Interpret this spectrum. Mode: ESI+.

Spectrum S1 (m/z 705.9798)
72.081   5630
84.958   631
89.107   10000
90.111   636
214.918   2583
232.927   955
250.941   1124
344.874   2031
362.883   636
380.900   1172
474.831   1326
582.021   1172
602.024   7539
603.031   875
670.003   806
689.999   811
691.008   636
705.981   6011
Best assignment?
Fragments with one fitting formula: 89.107 C4H13N2+, 72.081 C4H10N+. Retention 0.2 min.

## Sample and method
Organism: Acinonyx jubatus
MS platform: maXis
Treatment: original diet (Special Beef)
Method: C18 positive ESI maXis
Health: unhealthy
Material: feces
Project: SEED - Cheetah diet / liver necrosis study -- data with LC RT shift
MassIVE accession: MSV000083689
